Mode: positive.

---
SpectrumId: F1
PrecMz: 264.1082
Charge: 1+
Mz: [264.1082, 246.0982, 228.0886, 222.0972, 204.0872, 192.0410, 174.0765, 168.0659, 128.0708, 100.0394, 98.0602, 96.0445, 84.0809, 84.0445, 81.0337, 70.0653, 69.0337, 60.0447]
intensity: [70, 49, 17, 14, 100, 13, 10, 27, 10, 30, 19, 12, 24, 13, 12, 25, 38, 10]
ion: ["C10H18NO7+ precursor", "C10H16NO6+ loss of H2O", null, "C8H16NO6+ loss of C2H2O", "C8H14NO5+ loss of C2H4O2", null, "C7H12NO4+ loss of C3H6O3", "C8H10NO3+ loss of C2H8O4", "C6H10NO2+ loss of C4H8O5", "C4H6NO2+ loss of C6H12O5", "C5H8NO+ loss of C5H10O6", "C5H6NO+ loss of C5H12O6", "C5H10N+ loss of C5H8O7", "C4H6NO+ loss of C6H12O6", "C5H5O+ loss of C5H13NO6", "C4H8N+ loss of C6H10O7", "C4H5O+ loss of C6H13NO6", "C2H6NO+"]
Call: Likely formula C10H17NO7 ([M+H]+, ion C10H18NO7+). Estimated probability 0.89. It comes off at 13.1 min. Energy setting: 53.

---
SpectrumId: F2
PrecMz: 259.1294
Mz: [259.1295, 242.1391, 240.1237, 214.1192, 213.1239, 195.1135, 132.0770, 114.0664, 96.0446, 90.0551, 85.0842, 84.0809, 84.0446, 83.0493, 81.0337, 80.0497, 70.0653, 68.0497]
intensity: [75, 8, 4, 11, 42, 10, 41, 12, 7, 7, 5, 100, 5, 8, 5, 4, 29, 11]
ion: ["C11H19N2O5+ precursor", null, null, null, "C10H17N2O3+ loss of CH2O2", "C10H15N2O2+ loss of CH2O2 + H2O", null, null, "C5H6NO+ loss of C6H13NO4", "C3H8NO2+ loss of C8H11NO3", null, "C5H10N+ loss of C6H9NO5", "C4H6NO+ loss of C7H13NO4", "C5H7O+ loss of C6H12N2O4", "C5H5O+ loss of C6H14N2O4", "C5H6N+ loss of C6H13NO5", "C4H8N+ loss of C7H11NO5", "C4H6N+ loss of C7H13NO5"]
Call: Ion formula probably C11H19N2O5+. Class: Carboxylic acids and derivatives. Estimated probability 0.88. It comes off at 13.1 min. Energy setting: 53.

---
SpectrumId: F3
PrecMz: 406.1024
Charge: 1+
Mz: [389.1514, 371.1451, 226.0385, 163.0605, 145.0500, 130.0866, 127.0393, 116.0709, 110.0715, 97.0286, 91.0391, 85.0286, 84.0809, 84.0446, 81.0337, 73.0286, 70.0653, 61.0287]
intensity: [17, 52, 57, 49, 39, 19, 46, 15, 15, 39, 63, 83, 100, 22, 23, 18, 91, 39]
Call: Mass differences fit C6H12O6 to 226.0385. By mass alone: 163.0605 C6H11O5+, 145.0500 C6H9O4+, 130.0866 C6H12NO2+, 127.0393 C6H7O3+, 116.0709 C5H10NO2+, 110.0715 C5H8N3+, 97.0286 C5H5O2+, 91.0391 C3H7O3+, 85.0286 C4H5O2+, 84.0809 C5H10N+, 84.0446 C4H6NO+, 81.0337 C5H5O+, 73.0286 C3H5O2+, 70.0653 C4H8N+, 61.0287 C2H5O2+. Commonly read as 163.0605 (hexose oxonium), 110.0715 (histidine immonium), 84.0809 (lysine or pipecolate immonium), though other structures fit. Formula candidates: C12H24NO12S+ (87% of fragment height). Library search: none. It comes off at 13.2 min. Energy setting: 53.

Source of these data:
Source given for the study: Mus musculus
MS platform: Thermo Q Exactive Orbitrap
Preparation in this study: Stool homogenized in 50% acetonitrile, extracted with cold methanol containing labelled internal standards; 10 uL injected on HILIC (ZIC-pHILIC) LC-MS, Q Exactive Orbitrap, full scan with polarity switching, 85-1275 m/z; IDEOM processing.
Sample: chromatography: HILIC; Merck SeQuant ZIC-pHILIC (150 x 2.1mm,5um); material: Feces
Title: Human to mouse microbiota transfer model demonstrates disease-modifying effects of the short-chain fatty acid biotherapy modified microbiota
